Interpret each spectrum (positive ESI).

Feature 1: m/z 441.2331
60.9506	100
98.0490	85
116.0714	304	C5H10NO2+
130.0349	103
141.0993	110
144.0845	105
146.0539	93
147.0757	261	C5H11N2O3+
148.0961	105	C6H14NO3+
155.1168	161
167.0825	90
169.1321	748
173.1248	90
181.0999	161
188.0701	148	C11H10NO2+
194.9769	88
197.1286	999	C10H17N2O2+
198.1293	100
200.1408	148
201.0639	233	C8H11NO5+•
201.1248	171	C12H15N3+•
209.0977	156
210.0998	143	C10H14N2O3+•
213.1220	500
215.0822	85	C12H11N2O2+
216.0206	95
219.0691	115
227.1005	510
230.1101	93
236.0267	93
244.1283	226	C10H18N3O4+
281.1218	108
312.1541	105	C14H22N3O5+
326.1744	120	C18H22N4O2+•
356.1663	90
428.1460	88
Call: Ion formula probably C20H33N4O7+. This scan alone may not settle the call. Observed at 1.5 min.

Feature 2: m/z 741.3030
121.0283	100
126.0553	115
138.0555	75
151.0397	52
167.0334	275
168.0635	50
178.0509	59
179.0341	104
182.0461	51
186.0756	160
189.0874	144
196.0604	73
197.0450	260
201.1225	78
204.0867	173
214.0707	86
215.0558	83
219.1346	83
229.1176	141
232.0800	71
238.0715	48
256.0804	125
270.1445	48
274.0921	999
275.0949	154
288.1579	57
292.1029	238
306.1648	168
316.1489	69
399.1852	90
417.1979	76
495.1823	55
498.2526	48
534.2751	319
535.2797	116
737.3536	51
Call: Ranked ion formulas (unconfirmed): C29H49N4O18+ (score 0.66, explains 100%). The first would be C29H48N4O18 as [M+H]+. Under C29H49N4O18+: fragment formulas: 534.2751 C21H44NO14+, 498.2526 C21H40NO12+, 495.1823 C19H31N2O13+, 316.1489 C13H22N3O6+, 306.1648 C12H24N3O6+, 292.1029 C11H18NO8+, 274.0921 C11H16NO7+, 270.1445 C12H20N3O4+, 256.0804 C11H14NO6+, 238.0715 C11H12NO5+, 229.1176 C10H17N2O4+, 219.1346 C9H19N2O4+, 214.0707 C9H12NO5+, 204.0867 C8H14NO5+, 201.1225 C9H17N2O3+, 196.0604 C9H10NO4+, 189.0874 C7H13N2O4+, 186.0756 C8H12NO4+, 179.0341 C9H7O4+, 167.0334 C8H7O4+, 151.0397 C8H7O3+, 138.0555 C7H8NO2+, 126.0553 C6H8NO2+, 121.0283 C7H5O2+. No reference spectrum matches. Observed at 1.6 min.

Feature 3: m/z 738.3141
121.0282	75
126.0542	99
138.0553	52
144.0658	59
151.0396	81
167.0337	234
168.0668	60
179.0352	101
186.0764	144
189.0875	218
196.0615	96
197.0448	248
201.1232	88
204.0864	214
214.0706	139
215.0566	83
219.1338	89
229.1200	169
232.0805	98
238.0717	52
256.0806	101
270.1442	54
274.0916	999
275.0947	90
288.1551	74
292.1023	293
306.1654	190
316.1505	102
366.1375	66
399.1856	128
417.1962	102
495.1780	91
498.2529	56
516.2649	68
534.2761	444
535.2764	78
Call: Small ions: 144.0658 C6H10NO3+, 138.0553 C7H8NO2+. No confident formula. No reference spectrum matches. Observed at 1.6 min.

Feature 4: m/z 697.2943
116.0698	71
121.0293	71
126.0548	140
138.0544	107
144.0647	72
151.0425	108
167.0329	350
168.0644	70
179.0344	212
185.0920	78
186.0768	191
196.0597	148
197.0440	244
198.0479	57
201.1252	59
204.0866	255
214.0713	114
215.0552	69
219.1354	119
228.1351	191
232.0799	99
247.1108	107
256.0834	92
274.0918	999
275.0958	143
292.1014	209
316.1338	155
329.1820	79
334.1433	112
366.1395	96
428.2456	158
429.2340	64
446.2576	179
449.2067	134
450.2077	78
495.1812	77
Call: Small ions: 144.0647 C6H10NO3+, 116.0698 C5H10NO2+. No confident formula. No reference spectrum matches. Observed at 1.6 min.

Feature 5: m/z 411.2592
84.0809	50	C5H10N+
106.0668	48
114.0359	60
116.0705	311	C5H10NO2+
130.0896	93
137.1349	29
138.0572	87
143.1124	34
146.0615	29
147.0754	49	C5H11N2O3+
160.0443	200
171.1151	31
171.1494	95	C9H19N2O+
179.1281	31
180.1031	31
183.1473	39
195.1108	29
199.1114	44	C14H15O+
199.1436	45	C10H19N2O2+
203.1032	69	C8H15N2O4+
204.1428	34
213.1235	999	C10H17N2O3+
214.1281	69
215.1209	41
225.1243	133	C11H17N2O3+
226.1298	43
229.1608	37
231.0978	32
244.1305	59
266.1114	38
272.1571	32
273.1469	44	C17H21O3+
274.1501	42
313.1156	29
314.1771	30
316.1872	51	C14H26N3O5+ loss of C6H9N
Call: [M+H]+ of C20H34N4O5; a weak lead is CC(C)C(N)C(=O)NC(C(=O)N1CCCC1C(=O)N1CCCC1C(=O)O)C(C)C or something close to it. Likely class: Polypeptides. Observed at 1.6 min.
Structure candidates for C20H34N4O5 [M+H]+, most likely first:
- CC(C)C(N)C(=O)NC(C(=O)N1CCCC1C(=O)N1CCCC1C(=O)O)C(C)C, p=68%
- not listed, p=32%

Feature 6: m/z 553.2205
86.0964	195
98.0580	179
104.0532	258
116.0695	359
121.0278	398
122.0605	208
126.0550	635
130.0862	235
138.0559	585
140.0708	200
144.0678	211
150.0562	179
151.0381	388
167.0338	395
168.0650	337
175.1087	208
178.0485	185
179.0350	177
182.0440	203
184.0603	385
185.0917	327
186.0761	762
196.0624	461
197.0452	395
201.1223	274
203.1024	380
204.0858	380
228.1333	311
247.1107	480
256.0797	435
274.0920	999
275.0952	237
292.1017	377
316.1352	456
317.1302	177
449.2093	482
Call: Small ions: 140.0708 C7H10NO2+, 130.0862 C6H12NO2+, 126.0550 C6H8NO2+, 122.0605 C7H8NO+, 86.0964 C5H12N+. Commonly read as 86.0964 (leucine or isoleucine immonium), though other structures fit. No confident formula. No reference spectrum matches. Observed at 1.7 min.

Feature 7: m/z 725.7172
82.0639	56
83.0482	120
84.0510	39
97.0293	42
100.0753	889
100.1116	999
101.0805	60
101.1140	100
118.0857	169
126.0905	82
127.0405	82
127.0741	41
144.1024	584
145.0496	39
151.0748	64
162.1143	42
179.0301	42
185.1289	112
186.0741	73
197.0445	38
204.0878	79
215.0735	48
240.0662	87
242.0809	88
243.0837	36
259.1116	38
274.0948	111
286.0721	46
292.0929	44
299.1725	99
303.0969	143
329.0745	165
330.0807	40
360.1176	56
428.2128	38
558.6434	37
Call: Small ions: 144.1024 C7H14NO2+, 118.0857 C5H12NO2+, 100.1116 C6H14N+. No confident formula. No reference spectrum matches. Observed at 1.7 min.

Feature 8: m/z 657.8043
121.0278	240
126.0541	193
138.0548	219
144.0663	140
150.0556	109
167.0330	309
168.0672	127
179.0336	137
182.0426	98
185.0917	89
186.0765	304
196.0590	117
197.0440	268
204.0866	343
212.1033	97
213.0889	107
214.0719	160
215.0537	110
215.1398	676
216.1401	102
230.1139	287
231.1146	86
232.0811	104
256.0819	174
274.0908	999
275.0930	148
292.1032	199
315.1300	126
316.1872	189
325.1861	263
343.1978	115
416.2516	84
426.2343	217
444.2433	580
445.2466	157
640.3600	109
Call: Small ions: 144.0663 C6H10NO3+. No confident formula. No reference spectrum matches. Observed at 1.7 min.

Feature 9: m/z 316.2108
59.9967	51
81.0333	46	C5H5O+
84.0784	64
85.0535	48
86.1000	122
87.0457	63
95.0479	51
99.0450	260	C5H7O2+
102.0902	153
103.0985	61
115.0381	271	C5H7O3+
116.0718	81
126.0540	90	C6H8NO2+
128.0488	54	C9H6N+
130.0522	79
144.0645	119	C6H10NO3+
145.0708	49
147.1139	48
151.9848	56
156.0372	49
159.0656	697	C7H11O4+
159.0900	112
160.0695	112
166.0077	48
170.0594	66
173.1272	177
176.0926	249	C7H14NO4+
177.0969	59
195.1217	49	C8H19O5+
197.0877	50
216.1236	999	C10H18NO4+
217.0786	50
217.1278	93
242.1345	66
257.1677	63
316.2116	242	precursor
Call: The ion is C16H30NO5+. This scan alone may not settle the call. Observed at 1.7 min.
Structure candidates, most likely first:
- COC(=O)CCC(=O)OCCN1C(C)(C)CC(O)CC1(C)C as [M+H]+, p=12%
- C=C(CC(=O)OC)OOCCN1C(C)(C)CC(O)CC1(C)C as [M+H]+, p=4%
- Artemether, COC1OC2OC3(C)CCC4C(C)CCC(C1C)C24OO3 as [M+NH4]+, p=3%
- not listed, p=81%

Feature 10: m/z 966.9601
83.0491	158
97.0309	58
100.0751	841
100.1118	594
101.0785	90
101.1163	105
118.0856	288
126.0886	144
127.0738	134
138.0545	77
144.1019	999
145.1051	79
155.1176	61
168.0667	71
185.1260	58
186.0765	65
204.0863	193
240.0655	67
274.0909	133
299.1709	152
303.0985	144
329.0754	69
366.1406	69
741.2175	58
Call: Small ions: 144.1019 C7H14NO2+, 118.0856 C5H12NO2+, 100.1118 C6H14N+. No confident formula. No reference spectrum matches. Observed at 1.7 min.

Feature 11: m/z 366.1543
84.0492	53
91.0497	60
106.0648	125	C7H8N+
110.0708	96
118.0650	198	C8H8N+
120.0806	63	C8H10N+
130.0654	87	C9H8N+
136.0730	151
145.0802	100
146.0601	64	C9H8NO+
147.0752	64
148.0752	268	C9H10NO+
156.0754	104
157.0789	66
158.0602	54	C10H8NO+
160.0416	151
160.0739	87
162.1288	60
163.0875	183
164.1074	145	C10H14NO+
173.0749	54
174.0929	157
175.0941	77
188.1086	157
190.1233	999	C12H16NO+
191.1243	109
201.0684	88
202.0700	56	C8H12NO5+
206.1175	352	C12H16NO2+
213.0651	89
232.1380	65
235.1178	52	C10H19O6+
259.0694	99
261.1027	69
333.0904	73
366.1559	55	precursor
Call: Ion formula probably C18H24NO7+. Observed at 1.7 min.
Structure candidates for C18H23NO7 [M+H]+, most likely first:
- CC(C)CC1=CC2C(OC(=O)C3OC(O)(CO)C(O)C3O)=CN=C2C=C1, p=10%
- not listed, p=90%

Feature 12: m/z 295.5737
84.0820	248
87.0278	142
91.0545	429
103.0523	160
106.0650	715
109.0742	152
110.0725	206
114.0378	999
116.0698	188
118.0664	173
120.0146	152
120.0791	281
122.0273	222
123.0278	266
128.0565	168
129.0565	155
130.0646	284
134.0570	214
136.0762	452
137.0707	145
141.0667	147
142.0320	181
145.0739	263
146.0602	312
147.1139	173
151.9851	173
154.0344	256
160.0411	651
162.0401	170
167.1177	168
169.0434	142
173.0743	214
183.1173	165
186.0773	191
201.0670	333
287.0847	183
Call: Small ions: 91.0545 C7H7+. Commonly read as 91.0545 (benzyl or tropylium), though other structures fit. No confident formula. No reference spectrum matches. Observed at 1.8 min.

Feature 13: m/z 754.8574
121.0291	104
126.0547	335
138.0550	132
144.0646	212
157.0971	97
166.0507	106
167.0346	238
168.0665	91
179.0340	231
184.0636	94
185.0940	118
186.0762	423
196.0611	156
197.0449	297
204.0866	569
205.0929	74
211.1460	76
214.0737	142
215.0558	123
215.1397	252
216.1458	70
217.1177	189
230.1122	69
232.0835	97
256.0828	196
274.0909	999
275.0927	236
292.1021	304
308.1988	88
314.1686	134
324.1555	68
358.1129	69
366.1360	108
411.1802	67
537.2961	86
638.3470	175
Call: Small ions: 144.0646 C6H10NO3+, 138.0550 C7H8NO2+. No confident formula. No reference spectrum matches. Observed at 1.8 min.

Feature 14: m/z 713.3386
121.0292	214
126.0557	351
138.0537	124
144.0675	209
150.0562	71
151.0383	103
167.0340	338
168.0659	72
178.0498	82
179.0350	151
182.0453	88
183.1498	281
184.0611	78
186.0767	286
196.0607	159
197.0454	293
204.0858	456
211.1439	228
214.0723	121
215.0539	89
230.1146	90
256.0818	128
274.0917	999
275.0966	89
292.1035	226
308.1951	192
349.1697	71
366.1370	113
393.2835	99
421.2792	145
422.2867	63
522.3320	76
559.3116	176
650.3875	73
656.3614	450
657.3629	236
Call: Small ions: 168.0659 C8H10NO3+, 126.0557 C6H8NO2+. No confident formula. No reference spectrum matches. Observed at 1.8 min.

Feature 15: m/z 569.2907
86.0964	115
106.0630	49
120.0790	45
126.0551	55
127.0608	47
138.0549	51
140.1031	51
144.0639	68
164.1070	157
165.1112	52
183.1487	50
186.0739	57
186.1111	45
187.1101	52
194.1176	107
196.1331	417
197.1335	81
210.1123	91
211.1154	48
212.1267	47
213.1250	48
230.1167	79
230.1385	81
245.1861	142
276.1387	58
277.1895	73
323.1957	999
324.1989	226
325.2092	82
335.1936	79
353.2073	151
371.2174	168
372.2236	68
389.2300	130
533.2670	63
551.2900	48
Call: Neutral losses: C6H12O6 to 389.2300, C12H20O10 to 245.1861. Small ions: 126.0551 C6H8NO2+, 86.0964 C5H12N+. No confident formula. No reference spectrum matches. Observed at 1.8 min.

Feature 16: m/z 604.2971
106.0635	81
116.0710	326	C5H10NO2+
126.0566	75
136.0756	461	C8H10NO+
160.0419	86
167.0805	60
169.1337	665	C9H17N2O+
191.0815	129	C10H11N2O2+
197.1281	709	C10H17N2O2+
198.1337	68
201.1234	72	C9H17N2O3+
213.1233	73	C10H17N2O3+
227.1027	944	C10H15N2O4+
228.1074	127
229.1152	110	C5H17N4O6+
233.1276	657	C13H17N2O2+
234.1317	157
245.1100	176	C5H17N4O7+
261.1220	899
262.1258	190
263.1368	100
308.1656	69	C20H22NO2+
314.1747	71	C19H24NO3+
326.1698	999	C15H24N3O5+
327.1731	173
332.1981	78
333.0940	99	C12H17N2O9+
334.0936	90	C16H16NO7+
342.1810	135	C19H24N3O3+
360.1926	370	C19H26N3O4+
361.2016	80
441.2334	273	C20H33N4O7+
461.2364	128	C20H35N3O9+•
489.2328	642	C24H33N4O7+
490.2399	99
604.2958	438	precursor
Call: [M+H]+ of C29H41N5O9; probably beta-casochemotide-1, CC(C)C(NC(=O)C1CCCN1C(=O)C(N)Cc1ccc(O)cc1)C(=O)NC(CCC(=O)O)C(=O)N1CCCC1C(=O)O or a near isomer. Likely class: Polypeptides. Observed at 1.9 min.
Structure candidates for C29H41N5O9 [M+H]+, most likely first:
- beta-casochemotide-1, CC(C)C(NC(=O)C1CCCN1C(=O)C(N)Cc1ccc(O)cc1)C(=O)NC(CCC(=O)O)C(=O)N1CCCC1C(=O)O, p=73%
- not listed, p=27%

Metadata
Organism or sample type: Mus musculus
Mass spectrometer: impact
Sample: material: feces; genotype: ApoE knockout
Title: ApoE-Knockout Mice Hypoxia Antibiotics
Repository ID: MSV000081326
